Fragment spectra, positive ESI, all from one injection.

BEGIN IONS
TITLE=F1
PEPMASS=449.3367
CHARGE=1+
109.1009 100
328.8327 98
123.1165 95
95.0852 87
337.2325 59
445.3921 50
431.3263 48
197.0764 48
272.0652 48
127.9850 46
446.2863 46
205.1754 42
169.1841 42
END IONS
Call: Best ion formula, uncertain: C26H45N2O4+. Retention time: 20.2 min.

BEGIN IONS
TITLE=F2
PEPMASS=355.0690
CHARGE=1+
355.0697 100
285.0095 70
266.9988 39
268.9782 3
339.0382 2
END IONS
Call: Likely siloxane background ion. (p = 0.95). Retention time: 20.4 min.

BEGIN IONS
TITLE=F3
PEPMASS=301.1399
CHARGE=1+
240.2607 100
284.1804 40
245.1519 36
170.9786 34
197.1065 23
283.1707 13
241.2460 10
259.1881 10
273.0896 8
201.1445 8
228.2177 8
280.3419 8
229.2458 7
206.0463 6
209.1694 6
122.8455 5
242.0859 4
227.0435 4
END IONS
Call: The ion is C16H22NaO4+. Another ion of the same compound would help confirm this. Retention time: 20.5 min.

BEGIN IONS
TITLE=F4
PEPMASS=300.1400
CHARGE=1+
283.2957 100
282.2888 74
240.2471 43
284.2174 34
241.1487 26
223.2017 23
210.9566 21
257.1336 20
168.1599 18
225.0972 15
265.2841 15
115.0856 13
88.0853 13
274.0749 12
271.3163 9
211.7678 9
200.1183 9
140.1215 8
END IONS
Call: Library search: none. Formula: undetermined. Neutral losses: HNCO to 257.1336. Small ions: 115.0856 C5H11N2O+. Retention time: 20.6 min.

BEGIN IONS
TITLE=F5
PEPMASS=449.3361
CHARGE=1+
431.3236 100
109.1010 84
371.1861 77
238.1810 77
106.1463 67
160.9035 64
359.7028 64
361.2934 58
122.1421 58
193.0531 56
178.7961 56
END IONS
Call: Best ion formula, uncertain: C26H45N2O4+. Retention time: 20.6 min.

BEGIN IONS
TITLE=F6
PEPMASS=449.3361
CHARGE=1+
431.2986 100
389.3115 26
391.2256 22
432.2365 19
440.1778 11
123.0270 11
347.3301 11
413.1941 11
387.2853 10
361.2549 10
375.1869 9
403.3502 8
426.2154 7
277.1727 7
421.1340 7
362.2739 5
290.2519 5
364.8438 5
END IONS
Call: Best ion formula, uncertain: C26H45N2O4+. A better scan would help confirm this. Much of the strong signal is not assigned to this ion. Retention time: 20.7 min.

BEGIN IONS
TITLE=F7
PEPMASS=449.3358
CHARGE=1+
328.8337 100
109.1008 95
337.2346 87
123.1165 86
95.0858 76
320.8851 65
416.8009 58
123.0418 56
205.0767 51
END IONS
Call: Best ion formula, uncertain: C26H45N2O4+. A better scan would help confirm this. Retention time: 20.8 min.

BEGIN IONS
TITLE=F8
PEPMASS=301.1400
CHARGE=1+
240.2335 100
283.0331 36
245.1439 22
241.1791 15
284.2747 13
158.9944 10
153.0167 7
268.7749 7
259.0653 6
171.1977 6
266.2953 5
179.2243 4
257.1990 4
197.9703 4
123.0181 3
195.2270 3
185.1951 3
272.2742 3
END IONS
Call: The ion is C16H22NaO4+. Another ion of the same compound would help confirm this. Retention time: 20.9 min.

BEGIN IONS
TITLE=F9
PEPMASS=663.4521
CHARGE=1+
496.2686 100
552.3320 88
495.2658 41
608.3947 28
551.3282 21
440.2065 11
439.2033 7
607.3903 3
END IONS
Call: Likely Tris(2,4-di-tert-butylphenyl)phosphate, CC(C)(C)c1ccc(OP(=O)(Oc2ccc(C(C)(C)C)cc2C(C)(C)C)Oc2ccc(C(C)(C)C)cc2C(C)(C)C)c(C(C)(C)C)c1 (C42H63O4P, [M+H]+). Retention time: 21.0 min.

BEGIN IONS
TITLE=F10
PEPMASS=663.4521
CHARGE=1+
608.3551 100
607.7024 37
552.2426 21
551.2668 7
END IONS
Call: The ion is C42H64O4P+. A better scan would help confirm this. Much of the strong signal is not assigned to this ion. Retention time: 21.0 min.

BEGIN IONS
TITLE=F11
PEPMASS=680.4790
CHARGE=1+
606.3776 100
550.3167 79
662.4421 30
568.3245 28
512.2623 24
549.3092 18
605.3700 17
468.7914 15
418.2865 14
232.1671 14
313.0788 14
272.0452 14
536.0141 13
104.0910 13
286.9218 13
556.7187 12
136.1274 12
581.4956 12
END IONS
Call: The ion is C42H67NO4P+. Another ion of the same compound would help confirm this. Retention time: 21.1 min.

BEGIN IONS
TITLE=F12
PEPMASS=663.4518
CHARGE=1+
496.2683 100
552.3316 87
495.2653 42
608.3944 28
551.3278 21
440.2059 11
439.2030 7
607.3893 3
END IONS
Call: Likely Tris(2,4-di-tert-butylphenyl)phosphate, CC(C)(C)c1ccc(OP(=O)(Oc2ccc(C(C)(C)C)cc2C(C)(C)C)Oc2ccc(C(C)(C)C)cc2C(C)(C)C)c(C(C)(C)C)c1 (C42H63O4P, [M+H]+). Retention time: 21.1 min.

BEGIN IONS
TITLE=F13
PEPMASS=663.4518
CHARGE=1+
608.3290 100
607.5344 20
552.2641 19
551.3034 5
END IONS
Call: The ion is C42H64O4P+. A better scan would help confirm this. Much of the strong signal is not assigned to this ion. Retention time: 21.1 min.

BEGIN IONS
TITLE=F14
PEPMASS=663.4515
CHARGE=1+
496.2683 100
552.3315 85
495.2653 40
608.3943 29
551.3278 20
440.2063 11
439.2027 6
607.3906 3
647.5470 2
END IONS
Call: Likely Tris(2,4-di-tert-butylphenyl)phosphate, CC(C)(C)c1ccc(OP(=O)(Oc2ccc(C(C)(C)C)cc2C(C)(C)C)Oc2ccc(C(C)(C)C)cc2C(C)(C)C)c(C(C)(C)C)c1 (C42H63O4P, [M+H]+). Retention time: 21.3 min.

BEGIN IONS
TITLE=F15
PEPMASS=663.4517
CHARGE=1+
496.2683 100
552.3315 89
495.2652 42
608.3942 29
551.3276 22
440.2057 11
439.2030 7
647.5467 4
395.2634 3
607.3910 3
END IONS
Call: Likely Tris(2,4-di-tert-butylphenyl)phosphate, CC(C)(C)c1ccc(OP(=O)(Oc2ccc(C(C)(C)C)cc2C(C)(C)C)Oc2ccc(C(C)(C)C)cc2C(C)(C)C)c(C(C)(C)C)c1 (C42H63O4P, [M+H]+). Retention time: 21.5 min.

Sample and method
Acquired on: LTQ Velos ETD
Sample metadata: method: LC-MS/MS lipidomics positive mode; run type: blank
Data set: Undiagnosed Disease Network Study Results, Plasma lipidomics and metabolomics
